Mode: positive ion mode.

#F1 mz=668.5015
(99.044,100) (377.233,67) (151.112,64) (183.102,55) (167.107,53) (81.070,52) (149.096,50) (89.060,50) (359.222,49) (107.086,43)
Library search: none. No formula scored well. Low-mass fragments fit 107.086 C8H11+, 89.060 C4H9O2+, 81.070 C6H9+. Commonly read as 89.060 (polyethylene glycol unit), though other structures fit. tR 376 s.

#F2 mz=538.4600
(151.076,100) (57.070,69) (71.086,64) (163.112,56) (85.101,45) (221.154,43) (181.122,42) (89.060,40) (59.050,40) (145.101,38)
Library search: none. No formula scored well. Low-mass fragments fit 145.101 C11H13+, 89.060 C4H9O2+, 85.101 C6H13+, 71.086 C5H11+, 59.050 C3H7O+, 57.070 C4H9+. Commonly read as 89.060 (polyethylene glycol unit), though other structures fit. tR 367 s.

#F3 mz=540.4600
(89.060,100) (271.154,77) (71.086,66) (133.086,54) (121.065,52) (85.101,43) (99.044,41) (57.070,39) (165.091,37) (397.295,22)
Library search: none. No formula scored well. Low-mass fragments fit 89.060 C4H9O2+, 85.101 C6H13+, 71.086 C5H11+, 57.070 C4H9+. Commonly read as 89.060 (polyethylene glycol unit), though other structures fit. tR 375 s.

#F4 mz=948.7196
(89.060,100)[C4H9O2+] (133.086,44)[C6H13O3+] (71.086,23)[C5H11+] (57.070,22)[C4H9+] (85.101,18)[C6H13+] (87.044,17)[C4H7O2+] (177.112,12)[C8H17O4+] (73.065,11)[C4H9O+] (117.091,10)[C6H13O2+] (97.101,7)[C7H13+]
C48H102NO16+; most likely C48H98O16 as [M+NH4]+. No structure assigned. (p = 0.87). tR 369 s.
Possible structures for C48H98O16 [M+NH4]+ (probability): CCCCCCCCCCCCCCCCCCOCCOCCOCCOCCOCCOCCOCCOCCOCCOCCOCCOCCOCCOCCOCCO 0.48 | something else 0.52

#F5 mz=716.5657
(89.060,100) (133.086,59) (101.060,47)[C5H9O2+] (71.086,44)[C5H11+] (85.101,29)[C6H13+] (57.070,26)[C4H9+] (59.050,19)[C3H7O+] (121.065,17)[C8H9O+] (177.113,16) (87.044,12)[C4H7O2+]
[M+NH4]+ of C40H74O9; a weak lead is CCCCCCCCCCCCCCCCCCc1ccc(OCCOCCOCCOCCOCCOCCOCCOCCO)cc1 or something close to it. This scan alone may not settle the call. (p = 0.52). tR 375 s.
Possible structures for C40H74O9 [M+NH4]+ (probability): CCCCCCCCCCCCCCCCCCc1ccc(OCCOCCOCCOCCOCCOCCOCCOCCO)cc1 0.10 | something else 0.90

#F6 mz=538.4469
(99.044,100)[C5H7O2+] (211.133,79)[C12H19O3+] (193.123,73)[C12H17O2+] (175.112,58)[C12H15O+] (133.101,44)[C10H13+] (101.060,38)[C5H9O2+] (113.060,36)[C6H9O2+] (85.065,31)[C5H9O+] (282.277,20) (147.117,19)[C11H15+]
Ion formula probably C32H60NO5+. (p = 0.86). tR 377 s.

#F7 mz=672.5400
(89.060,100) (133.086,57) (87.044,44)[C4H7O2+] (71.086,43)[C5H11+] (57.070,27)[C4H9+] (85.101,27)[C6H13+] (121.065,20)[C8H9O+] (177.113,15) (149.096,14)[C10H13O+] (291.232,14)[C19H31O2+]
[M+NH4]+ of C38H70O8; a weak lead is CCCCCCCCCCCCCCCCCCc1ccc(OCCOCCOCCOCCOCCOCCOCCO)cc1 or something close to it. (p = 0.52). tR 373 s.
Possible structures for C38H70O8 [M+NH4]+ (probability): CCCCCCCCCCCCCCCCCCc1ccc(OCCOCCOCCOCCOCCOCCOCCO)cc1 0.26 | CCCCCCCCCOCCOCCOCCOCCOCCOCCOCCOc1ccc(CCCCCCCCC)cc1 (in silico) 0.05 | something else 0.69

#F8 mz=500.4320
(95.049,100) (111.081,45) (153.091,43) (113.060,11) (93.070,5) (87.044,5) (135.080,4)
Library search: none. Ranked ion formulas (unconfirmed): C29H58NO5+ (94% of fragment height). Assuming C29H58NO5+: main product ions: 153.091 C9H13O2+, 135.080 C9H11O+, 113.060 C6H9O2+, 111.081 C7H11O+, 95.049 C6H7O+, 93.070 C7H9+, 87.044 C4H7O2+. tR 380 s.

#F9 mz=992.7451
(89.060,100)[C4H9O2+] (133.086,45)[C6H13O3+] (57.070,24)[C4H9+] (71.086,24)[C5H11+] (87.044,18)[C4H7O2+] (85.101,18)[C6H13+] (177.112,12)[C8H17O4+] (73.065,11)[C4H9O+] (117.091,10)[C6H13O2+] (97.101,7)[C7H13+]
[M+NH4]+ of C50H102O17; a weak lead is CCCCCCCCCCCCCCCCCCOCCOCCOCCOCCOCCOCCOCCOCCOCCOCCOCCOCCOCCOCCOCCOCCO or something close to it. (p = 0.52). tR 369 s.
Possible structures for C50H102O17 [M+NH4]+ (probability): CCCCCCCCCCCCCCCCCCOCCOCCOCCOCCOCCOCCOCCOCCOCCOCCOCCOCCOCCOCCOCCOCCO 0.40 | CC(C)CCCCCCCCCCCCCCCOCCOCCOCCOCCOCCOCCOCCOCCOCCOCCOCCOCCOCCOCCOCCOCCO 0.07 | something else 0.53

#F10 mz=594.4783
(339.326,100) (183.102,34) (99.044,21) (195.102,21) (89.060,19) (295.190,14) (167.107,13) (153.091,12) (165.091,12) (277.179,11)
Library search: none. No formula scored well. Low-mass fragments fit 89.060 C4H9O2+. Commonly read as 89.060 (polyethylene glycol unit), though other structures fit. tR 378 s.

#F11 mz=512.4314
(99.044,100)[C5H7O2+] (211.133,86)[C12H19O3+] (193.122,79)[C12H17O2+] (175.112,56)[C12H15O+] (133.101,49)[C10H13+] (101.060,41)[C5H9O2+] (113.060,34)[C6H9O2+] (85.065,32)[C5H9O+] (147.117,18)[C11H15+] (129.055,17)[C6H9O3+]
C30H58NO5+; most likely C30H54O5 as [M+NH4]+. No structure assigned. (p = 0.78). tR 377 s.

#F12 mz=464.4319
(89.060,100) (133.086,37) (71.086,29)[C5H11+] (195.123,27)[C8H19O5+] (57.070,27)[C4H9+] (85.101,21)[C6H13+] (447.405,17)[C26H55O5+ loss of NH3] (177.112,8) (107.070,7)[C4H11O3+] (151.097,6)[C6H15O4+]
[M+NH4]+ of C26H54O5; a weak lead is 2-[2-[2-(2-octadecoxyethoxy)ethoxy]ethoxy]ethanol, CCCCCCCCCCCCCCCCCCOCCOCCOCCOCCO or something close to it. Likely class: Organooxygen compounds. (p = 0.67). tR 374 s.
Possible structures for C26H54O5 [M+NH4]+ (probability): 2-[2-[2-(2-octadecoxyethoxy)ethoxy]ethoxy]ethanol, CCCCCCCCCCCCCCCCCCOCCOCCOCCOCCO 0.67 | something else 0.33

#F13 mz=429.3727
(429.373,100)[precursor] (411.363,23)[C29H47O+ loss of H2O] (95.086,22)[C7H11+] (81.070,20)[C6H9+] (175.112,14)[C12H15O+] (109.101,13)[C8H13+] (69.070,12)[C5H9+] (159.117,10)[C12H15+] (71.086,10)[C5H11+] (57.070,9)[C4H9+]
[M+H]+ of C29H48O2; a weak lead is CCC(CCC(C)C1CCC2C3C(=O)C=C4CC(O)CCC4(C)C3CCC12C)C(C)C or something close to it. (p = 0.51). tR 378 s.
Possible structures for C29H48O2 [M+H]+ (probability): CCC(CCC(C)C1CCC2C3C(=O)C=C4CC(O)CCC4(C)C3CCC12C)C(C)C 0.40 | Stigmastane-3,6-dione, CCC(CCC(C)C1CCC2C3CC(=O)C4CC(=O)CCC4(C)C3CCC12C)C(C)C 0.08 | CCC(CCC(C)C1CCC2C3C(C=O)=C4CC(O)CCC4(C)C3CCC12C)C(C)C 0.04 | CCC(CCC(C)C1CCC2C3C(=O)C(=O)C4CCCCC4(C)C3CCC12C)C(C)C 0.03 | something else 0.45

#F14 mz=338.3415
(338.342,100)[precursor] (97.101,65)[C7H13+] (83.086,59)[C6H11+] (69.070,57)[C5H9+] (57.070,44)[C4H9+] (321.315,43)[C22H41O+ loss of NH3] (95.086,39)[C7H11+] (81.070,39)[C6H9+] (303.304,36)[C22H39+ loss of H2O + NH3] (135.117,34)[C10H15+]
C22H44NO+; most likely C22H43NO as [M+H]+. No structure assigned. (p = 0.95). tR 372 s.

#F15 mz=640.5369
(71.086,100)[C5H11+] (57.070,90)[C4H9+] (85.101,67)[C6H13+] (89.060,54) (59.050,49)[C3H7O+] (103.075,23)[C5H11O2+] (133.086,20) (117.091,15)[C6H13O2+] (97.101,10)[C7H13+] (99.117,9)[C7H15+]
[M+NH4]+ of C34H70O9; a weak lead is CCCCCCCCCCCCCCCCCCOCCOCCOCCOCCOCCOCCOCCOCCO or something close to it. (p = 0.58). tR 367 s.
Possible structures for C34H70O9 [M+NH4]+ (probability): CCCCCCCCCCCCCCCCCCOCCOCCOCCOCCOCCOCCOCCOCCO 0.58 | something else 0.42

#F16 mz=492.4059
(311.294,100)[C20H39O2+] (99.044,100)[C5H7O2+] (133.101,81)[C10H13+] (193.122,63)[C12H17O2+] (175.112,54)[C12H15O+] (105.070,38)[C8H9+] (147.117,28)[C11H15+] (157.102,23)[C12H13+] (119.086,23)[C9H11+] (101.060,19)[C5H9O2+]
C30H54NO4+; most likely C30H50O4 as [M+NH4]+. No structure assigned. (p = 0.89). tR 372 s.

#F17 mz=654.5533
(71.086,100)[C5H11+] (57.070,92)[C4H9+] (59.050,69)[C3H7O+] (85.101,68)[C6H13+] (89.060,64) (103.075,40)[C5H11O2+] (311.294,39)[C20H39O2+] (133.086,16) (87.081,16)[C5H11O+] (69.070,15)[C5H9+]
[M+NH4]+ of C35H72O9; a weak lead is CCCCCCCCCCCCCCOCC(C)OCC(C)OCC(C)OCC(C)OCC(C)OCCOCCOCCO or something close to it. (p = 0.51). tR 373 s.
Possible structures for C35H72O9 [M+NH4]+ (probability): CCCCCCCCCCCCCCOCC(C)OCC(C)OCC(C)OCC(C)OCC(C)OCCOCCOCCO 0.33 | CCCCCCCCCCCCCCCOCC(C)OCC(C)OCC(C)OCC(C)OCCOCCOCCOCCO 0.10 | CCCCCCCCCCCCCOCC(C)OCC(C)OCC(C)OCC(C)OCC(C)OCC(C)OCCOCCO 0.07 | something else 0.50

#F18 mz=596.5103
(71.086,100)[C5H11+] (57.070,94)[C4H9+] (85.101,70)[C6H13+] (59.050,62)[C3H7O+] (89.060,32) (103.075,30)[C5H11O2+] (117.091,12)[C6H13O2+] (99.117,11)[C7H15+] (241.253,9)[C16H33O+] (97.101,9)[C7H13+]
[M+NH4]+ of C32H66O8; a weak lead is CCCCCCCCCCCCCOCC(C)OCC(C)OCC(C)OCC(C)OCC(C)OCCOCCO or something close to it. Likely class: Organooxygen compounds. (p = 0.51). tR 368 s.
Possible structures for C32H66O8 [M+NH4]+ (probability): CCCCCCCCCCCCCOCC(C)OCC(C)OCC(C)OCC(C)OCC(C)OCCOCCO 0.25 | CCCCCCCCCCCCCCOCC(C)OCC(C)OCC(C)OCC(C)OCCOCCOCCO 0.03 | something else 0.72

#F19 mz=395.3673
(395.368,100)[precursor] (81.070,75)[C6H9+] (145.101,72)[C11H13+] (159.117,69)[C12H15+] (133.101,51)[C10H13+] (147.117,44)[C11H15+] (95.086,42)[C7H11+] (71.086,30)[C5H11+] (57.070,28)[C4H9+] (109.101,25)[C8H13+]
C29H47+; most likely C29H50O2 as [M+H-2H2O]+. No structure assigned. (p = 0.86). tR 376 s.

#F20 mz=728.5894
(89.060,100) (133.086,52) (71.086,24)[C5H11+] (57.070,22)[C4H9+] (85.101,18)[C6H13+] (177.112,16) (73.065,9)[C4H9O+] (87.044,8)[C4H7O2+] (97.101,8)[C7H13+] (117.091,8)[C6H13O2+]
[M+NH4]+ of C38H78O11; a weak lead is CCCCCCCCCCCCCCCCCCOCCOCCOCCOCCOCCOCCOCCOCCOCCOCCO or something close to it. (p = 0.69). tR 373 s.
Possible structures for C38H78O11 [M+NH4]+ (probability): CCCCCCCCCCCCCCCCCCOCCOCCOCCOCCOCCOCCOCCOCCOCCOCCO 0.69 | something else 0.31

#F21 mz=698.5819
(71.086,100)[C5H11+] (57.070,94)[C4H9+] (85.101,67)[C6H13+] (59.050,62)[C3H7O+] (89.060,51) (103.075,41)[C5H11O2+] (311.294,34)[C20H39O2+] (133.086,14) (69.070,13)[C5H9+] (285.279,13)[C18H37O2+]
Ion formula probably C37H80NO10+. (p = 0.56). tR 372 s.
Possible structures for C37H76O10 [M+NH4]+ (probability): CCCCCCCCCCCCCOCC(C)OCC(C)OCC(C)OCC(C)OCC(C)OCC(C)OCCOCCOCCO 0.20 | CCCCCCCCCCCCCCCOCC(C)OCC(C)OCC(C)OCC(C)OCCOCCOCCOCCOCCO 0.05 | CCCCCCCCCCCCCCOCC(C)OCC(C)OCC(C)OCC(C)OCC(C)OCCOCCOCCOCCO 0.04 | something else 0.71

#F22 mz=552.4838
(71.086,100)[C5H11+] (57.070,92)[C4H9+] (59.050,70)[C3H7O+] (85.101,67)[C6H13+] (103.075,31)[C5H11O2+] (89.060,15) (117.091,14)[C6H13O2+] (99.117,9)[C7H15+] (447.347,8) (241.253,8)[C16H33O+]
C30H66NO7+; most likely C30H62O7 as [M+NH4]+. No structure assigned. (p = 0.81). tR 370 s.
Possible structures for C30H62O7 [M+NH4]+ (probability): CCCCCCCCCCCCOCC(C)OCC(C)OCC(C)OCC(C)OCC(C)OCC(C)O 0.38 | CCCCCCCCCCCCCCCOCC(C)OCC(C)OCC(C)OCCOCCOCCO 0.05 | something else 0.57

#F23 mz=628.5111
(89.060,100) (133.086,65) (71.086,58)[C5H11+] (121.065,34)[C8H9O+] (85.101,34)[C6H13+] (57.070,30)[C4H9+] (165.091,24)[C10H13O2+] (485.348,22)[C27H49O7+] (291.232,21)[C19H31O2+] (149.096,18)[C10H13O+]
Ion formula probably C36H70NO7+. This scan alone may not settle the call. (p = 0.54). tR 374 s.
Possible structures for C36H66O7 [M+NH4]+ (probability): CCCCCCCCCCCCCCCCCCc1ccc(OCCOCCOCCOCCOCCOCCO)cc1 0.14 | something else 0.86

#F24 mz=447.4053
(89.060,100) (133.086,31) (71.086,27)[C5H11+] (57.070,26)[C4H9+] (85.101,21)[C6H13+] (195.123,19)[C8H19O5+] (151.097,13)[C6H15O4+] (107.071,7)[C4H11O3+] (69.070,6)[C5H9+] (97.101,6)[C7H13+]
[M+H]+ of C26H54O5; a weak lead is 2-[2-[2-(2-octadecoxyethoxy)ethoxy]ethoxy]ethanol, CCCCCCCCCCCCCCCCCCOCCOCCOCCOCCO or something close to it. (p = 0.53). tR 377 s.
Possible structures for C26H54O5 [M+H]+ (probability): 2-[2-[2-(2-octadecoxyethoxy)ethoxy]ethoxy]ethanol, CCCCCCCCCCCCCCCCCCOCCOCCOCCOCCO 0.53 | something else 0.47

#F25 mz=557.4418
(557.439,100)[precursor] (87.044,27)[C4H7O2+] (89.060,15) (209.118,12)[C12H17O3+] (81.070,12)[C6H9+] (133.086,8) (191.107,7)[C12H15O2+] (57.070,7)[C4H9+] (167.107,6)[C10H15O2+] (59.050,5)[C3H7O+]
[M+Na]+ of C30H62O7; a weak lead is CCCCCCCCCCCCCCCCCCOCCOCCOCCOCCOCCOCCO or something close to it. Likely class: Organooxygen compounds. Another ion of the same compound would help confirm this. (p = 0.55). tR 376 s.

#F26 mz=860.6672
(89.060,100)[C4H9O2+] (133.086,47)[C6H13O3+] (71.086,26)[C5H11+] (57.070,24)[C4H9+] (85.101,18)[C6H13+] (177.112,14)[C8H17O4+] (87.044,13)[C4H7O2+] (73.065,10)[C4H9O+] (117.091,9)[C6H13O2+] (97.101,7)[C7H13+]
[M+NH4]+ of C44H90O14; a weak lead is CCCCCCCCCCCCCCCCCCOCCOCCOCCOCCOCCOCCOCCOCCOCCOCCOCCOCCOCCO or something close to it. Likely class: Organooxygen compounds. (p = 0.58). tR 371 s.
Possible structures for C44H90O14 [M+NH4]+ (probability): CCCCCCCCCCCCCCCCCCOCCOCCOCCOCCOCCOCCOCCOCCOCCOCCOCCOCCOCCO 0.58 | something else 0.42

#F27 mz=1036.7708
(89.060,100)[C4H9O2+] (133.086,45)[C6H13O3+] (57.070,23)[C4H9+] (71.086,23)[C5H11+] (87.044,20)[C4H7O2+] (85.101,17)[C6H13+] (177.112,13)[C8H17O4+] (73.065,13)[C4H9O+] (117.091,10)[C6H13O2+] (97.101,7)[C7H13+]
C52H110NO18+; most likely C52H106O18 as [M+NH4]+. No structure assigned. (p = 0.82). tR 369 s.
Possible structures for C52H106O18 [M+NH4]+ (probability): CCCCCCCCCCCCCCCCCCOCCOCCOCCOCCOCCOCCOCCOCCOCCOCCOCCOCCOCCOCCOCCOCCOCCO 0.48 | something else 0.52

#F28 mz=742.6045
(71.086,100)[C5H11+] (57.070,97)[C4H9+] (85.101,72)[C6H13+] (89.060,71) (59.050,63)[C3H7O+] (103.075,49)[C5H11O2+] (311.294,38)[C20H39O2+] (133.086,19) (184.074,17)[C9H12O4+•] (285.278,16)[C18H37O2+]
[M+NH4]+ of C39H80O11; a weak lead is CCCCCCCCCCCCCOCC(C)OCC(C)OCC(C)OCC(C)OCC(C)OCC(C)OCCOCCOCCOCCO or something close to it. Likely class: Organooxygen compounds. (p = 0.50). tR 368 s.
Possible structures for C39H80O11 [M+NH4]+ (probability): CCCCCCCCCCCCCOCC(C)OCC(C)OCC(C)OCC(C)OCC(C)OCC(C)OCCOCCOCCOCCO 0.23 | CCCCCCCCCCCCCCCOCC(C)OCC(C)OCC(C)OCC(C)OCCOCCOCCOCCOCCOCCO 0.07 | CCCCCCCCCCCCCCOCC(C)OCC(C)OCC(C)OCC(C)OCC(C)OCCOCCOCCOCCOCCO 0.04 | something else 0.66

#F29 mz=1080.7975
(89.060,100)[C4H9O2+] (133.086,53)[C6H13O3+] (57.070,22)[C4H9+] (87.044,22)[C4H7O2+] (71.086,22)[C5H11+] (85.101,17)[C6H13+] (177.112,15)[C8H17O4+] (117.091,12)[C6H13O2+] (73.065,12)[C4H9O+] (97.101,6)[C7H13+]
C54H114NO19+; most likely C54H110O19 as [M+NH4]+. No structure assigned. (p = 0.85). tR 369 s.
Possible structures for C54H110O19 [M+NH4]+ (probability): CCCCCCCCCCCCCCCCCCOCCOCCOCCOCCOCCOCCOCCOCCOCCOCCOCCOCCOCCOCCOCCOCCOCCOCCO 0.48 | something else 0.52

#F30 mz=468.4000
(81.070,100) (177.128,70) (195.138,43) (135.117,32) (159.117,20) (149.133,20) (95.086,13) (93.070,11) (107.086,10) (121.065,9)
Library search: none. No formula scored well. Low-mass fragments fit 159.117 C12H15+, 149.133 C11H17+, 135.117 C10H15+, 107.086 C8H11+, 95.086 C7H11+, 93.070 C7H9+, 81.070 C6H9+. tR 376 s.

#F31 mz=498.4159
(87.044,100)[C4H7O2+] (179.107,34)[C11H15O2+] (119.086,29)[C9H11+] (89.060,24) (137.096,20)[C9H13O+] (59.050,19)[C3H7O+] (81.070,18)[C6H9+] (133.101,18)[C10H13+] (71.086,16)[C5H11+] (57.070,14)[C4H9+]
Ion formula probably C29H56NO5+. Another ion of the same compound would help confirm this. (p = 0.68). tR 371 s.

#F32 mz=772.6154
(89.060,100)[C4H9O2+] (133.086,48)[C6H13O3+] (71.086,25)[C5H11+] (57.070,25)[C4H9+] (85.101,19)[C6H13+] (177.112,14)[C8H17O4+] (87.044,10)[C4H7O2+] (73.065,10)[C4H9O+] (117.091,8)[C6H13O2+] (97.101,8)[C7H13+]
[M+NH4]+ of C40H82O12; a weak lead is CCCCCCCCCCCCCCCCCCOCCOCCOCCOCCOCCOCCOCCOCCOCCOCCOCCO or something close to it. Likely class: Organooxygen compounds. (p = 0.59). tR 371 s.
Possible structures for C40H82O12 [M+NH4]+ (probability): CCCCCCCCCCCCCCCCCCOCCOCCOCCOCCOCCOCCOCCOCCOCCOCCOCCO 0.59 | something else 0.41

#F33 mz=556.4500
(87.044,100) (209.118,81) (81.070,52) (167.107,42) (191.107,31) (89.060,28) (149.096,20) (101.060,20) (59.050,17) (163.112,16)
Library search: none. No formula scored well. Low-mass fragments fit 89.060 C4H9O2+, 87.044 C4H7O2+, 81.070 C6H9+, 59.050 C3H7O+. Commonly read as 89.060 (polyethylene glycol unit), though other structures fit. tR 380 s.

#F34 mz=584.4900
(89.060,100) (133.086,76) (71.086,62)[C5H11+] (121.065,47)[C8H9O+] (315.180,46)[C16H27O6+] (149.096,43)[C10H13O+] (85.101,37)[C6H13+] (57.070,36)[C4H9+] (441.321,35)[C25H45O6+] (167.107,34)[C10H15O2+]
Ion formula probably C34H66NO6+. This spectrum alone may not be enough to confirm it. (p = 0.64). tR 374 s.

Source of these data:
Sample origin: Homo sapiens
Mass spectrometer: Q Exactive
Study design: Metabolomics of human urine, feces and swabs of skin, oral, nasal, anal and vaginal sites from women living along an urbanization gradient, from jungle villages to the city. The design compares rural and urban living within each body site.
Clinical group: healthy
Material: oral cavity
Method: C18 positive ESI, Q Exactive
Extract: ethanol-water (9:1)
Study: Amerindians UrbanizationGradient
Keywords: feces, urine, skin, urban
MassIVE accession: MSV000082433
